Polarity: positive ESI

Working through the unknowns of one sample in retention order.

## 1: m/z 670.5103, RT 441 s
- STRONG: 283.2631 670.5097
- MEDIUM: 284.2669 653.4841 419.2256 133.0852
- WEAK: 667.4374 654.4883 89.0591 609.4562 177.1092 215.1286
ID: Tentatively CCCCCCCCCCCCCCCC(=O)OCCOCCOCCOCCOCCOCCOCCOCCOCCO or a related isomer (C34H68O11, [M+NH4]+). Estimated probability 0.70.
Chance of each structure for C34H68O11 [M+NH4]+: CCCCCCCCCCCCCCCC(=O)OCCOCCOCCOCCOCCOCCOCCOCCOCCO 70%; none of these 30%
Peak formulas, by exact mass: 89.0591 C4H9O2+; 133.0852 C6H13O3+; 283.2631 C18H35O2+; 653.4841 C34H69O11+ (loss of NH3); 670.5097 C34H72NO11+ precursor

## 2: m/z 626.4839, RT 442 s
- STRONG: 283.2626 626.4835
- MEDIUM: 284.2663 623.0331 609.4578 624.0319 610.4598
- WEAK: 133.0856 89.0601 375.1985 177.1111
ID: Likely CCCCCCCCCCCCCCCC(=O)OCCOCCOCCOCCOCCOCCOCCOCCO or a close isomer (C32H64O10, [M+NH4]+). Estimated probability 0.70.
Chance of each structure for C32H64O10 [M+NH4]+: CCCCCCCCCCCCCCCC(=O)OCCOCCOCCOCCOCCOCCOCCOCCO 70%; none of these 30%
Peak formulas, by exact mass: 133.0856 C6H13O3+; 283.2626 C18H35O2+; 609.4578 C32H65O10+ (loss of NH3); 626.4835 C32H68NO10+ precursor

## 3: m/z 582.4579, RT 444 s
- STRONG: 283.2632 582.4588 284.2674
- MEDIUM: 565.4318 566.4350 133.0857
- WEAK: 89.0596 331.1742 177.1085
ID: Likely CCCCCCCCCCCCCCCC(=O)OCCOCCOCCOCCOCCOCCOCCO or a close isomer (C30H60O9, [M+NH4]+). Estimated probability 0.75.
Chance of each structure for C30H60O9 [M+NH4]+: CCCCCCCCCCCCCCCC(=O)OCCOCCOCCOCCOCCOCCOCCO 75%; none of these 25%
Peak formulas, by exact mass: 133.0857 C6H13O3+; 283.2632 C18H35O2+; 565.4318 C30H61O9+ (loss of NH3); 582.4588 C30H64NO9+ precursor

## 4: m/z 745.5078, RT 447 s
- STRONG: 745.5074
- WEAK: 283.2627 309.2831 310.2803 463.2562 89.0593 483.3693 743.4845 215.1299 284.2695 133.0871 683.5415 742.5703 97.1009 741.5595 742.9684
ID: Ion formula probably C38H74NaO12+. This scan alone may not settle the call.

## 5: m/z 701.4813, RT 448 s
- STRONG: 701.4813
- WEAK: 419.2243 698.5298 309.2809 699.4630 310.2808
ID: Ion formula probably C36H70NaO11+.

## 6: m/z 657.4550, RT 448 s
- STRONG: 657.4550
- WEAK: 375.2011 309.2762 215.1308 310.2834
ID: Tentatively CCCCCCCCC=CCCCCCCCC(=O)OCCOCCOCCOCCOCCOCCOCCOCCO or a related isomer (C34H66O10, [M+Na]+). Class: Fatty Acyls. Estimated probability 0.67.
Chance of each structure for C34H66O10 [M+Na]+: CCCCCCCCC=CCCCCCCCC(=O)OCCOCCOCCOCCOCCOCCOCCOCCO 67%; none of these 33%
Peak formulas, by exact mass: 309.2762 C18H38NaO2+; 375.2011 C18H31O8+; 657.4550 C34H66NaO10+ precursor

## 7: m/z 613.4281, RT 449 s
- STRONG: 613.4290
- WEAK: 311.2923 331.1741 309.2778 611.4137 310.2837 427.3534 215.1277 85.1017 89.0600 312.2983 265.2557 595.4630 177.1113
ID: Likely formula C32H62O9 ([M+Na]+, ion C32H62NaO9+).

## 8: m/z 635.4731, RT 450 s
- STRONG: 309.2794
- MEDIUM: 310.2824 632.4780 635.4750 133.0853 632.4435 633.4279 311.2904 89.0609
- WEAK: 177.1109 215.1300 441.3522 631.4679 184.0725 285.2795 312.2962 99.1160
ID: Tentatively CCCCCCCCC=CCCCCCCCC(=O)OCCOCCOCCOCCOCCOCCOCCOCCO or a related isomer (C34H66O10, [M+H]+). Estimated probability 0.52.
Chance of each structure for C34H66O10 [M+H]+: CCCCCCCCC=CCCCCCCCC(=O)OCCOCCOCCOCCOCCOCCOCCOCCO 52%; none of these 48%
Peak formulas, by exact mass: 309.2794 C20H37O2+; 635.4750 C34H67O10+ precursor

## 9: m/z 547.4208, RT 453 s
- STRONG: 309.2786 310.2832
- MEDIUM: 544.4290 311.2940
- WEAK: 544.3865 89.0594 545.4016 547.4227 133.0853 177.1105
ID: Tentatively CCCCCCCCC=CCCCCCCCC(=O)OCCOCCOCCOCCOCCOCCO or a related isomer (C30H58O8, [M+H]+). Estimated probability 0.54.
Chance of each structure for C30H58O8 [M+H]+: CCCCCCCCC=CCCCCCCCC(=O)OCCOCCOCCOCCOCCOCCO 54%; none of these 46%
Peak formulas, by exact mass: 309.2786 C20H37O2+; 311.2940 C20H39O2+; 547.4227 C30H59O8+ precursor

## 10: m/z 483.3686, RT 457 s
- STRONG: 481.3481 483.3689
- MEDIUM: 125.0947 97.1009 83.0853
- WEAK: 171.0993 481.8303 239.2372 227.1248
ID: Ion formula probably C28H51O6+. This scan alone may not settle the call.

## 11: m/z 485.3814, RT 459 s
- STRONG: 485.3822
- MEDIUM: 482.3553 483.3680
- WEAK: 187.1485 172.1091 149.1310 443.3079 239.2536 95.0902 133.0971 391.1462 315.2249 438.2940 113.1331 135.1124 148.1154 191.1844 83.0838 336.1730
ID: Ion formula probably C26H54NaO6+. This scan alone may not settle the call.

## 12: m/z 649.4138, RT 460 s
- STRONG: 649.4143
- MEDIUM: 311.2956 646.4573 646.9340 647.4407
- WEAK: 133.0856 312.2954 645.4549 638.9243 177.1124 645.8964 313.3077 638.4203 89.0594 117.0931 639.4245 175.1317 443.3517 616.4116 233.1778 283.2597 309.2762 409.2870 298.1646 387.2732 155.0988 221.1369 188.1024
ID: Fragments with one fitting formula: 133.0856 C6H13O3+, 89.0594 C4H9O2+.

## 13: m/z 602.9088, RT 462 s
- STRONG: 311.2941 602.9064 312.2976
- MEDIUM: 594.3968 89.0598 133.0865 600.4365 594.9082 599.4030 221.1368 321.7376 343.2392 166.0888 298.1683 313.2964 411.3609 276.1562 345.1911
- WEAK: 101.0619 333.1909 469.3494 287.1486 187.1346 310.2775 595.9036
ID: Fragments with one fitting formula: 133.0865 C6H13O3+, 89.0598 C4H9O2+.

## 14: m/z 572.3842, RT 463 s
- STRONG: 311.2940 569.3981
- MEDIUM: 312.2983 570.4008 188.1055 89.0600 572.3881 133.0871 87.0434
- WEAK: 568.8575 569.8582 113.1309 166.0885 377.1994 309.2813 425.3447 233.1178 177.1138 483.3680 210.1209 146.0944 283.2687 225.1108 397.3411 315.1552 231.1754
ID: Fragments with one fitting formula: 89.0600 C4H9O2+, 87.0434 C4H7O2+.

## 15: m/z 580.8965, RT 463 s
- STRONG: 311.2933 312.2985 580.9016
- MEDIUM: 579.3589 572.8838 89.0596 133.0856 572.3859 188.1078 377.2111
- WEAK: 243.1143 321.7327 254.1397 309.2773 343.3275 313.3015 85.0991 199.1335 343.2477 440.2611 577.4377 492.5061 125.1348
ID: Fragments with one fitting formula: 133.0856 C6H13O3+, 89.0596 C4H9O2+.

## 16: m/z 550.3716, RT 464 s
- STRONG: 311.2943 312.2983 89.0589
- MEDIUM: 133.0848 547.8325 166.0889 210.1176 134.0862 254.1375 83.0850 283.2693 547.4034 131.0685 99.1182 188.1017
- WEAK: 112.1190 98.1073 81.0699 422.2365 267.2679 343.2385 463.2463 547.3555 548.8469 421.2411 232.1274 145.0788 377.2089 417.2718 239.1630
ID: Fragments with one fitting formula: 89.0589 C4H9O2+, 83.0850 C6H11+.
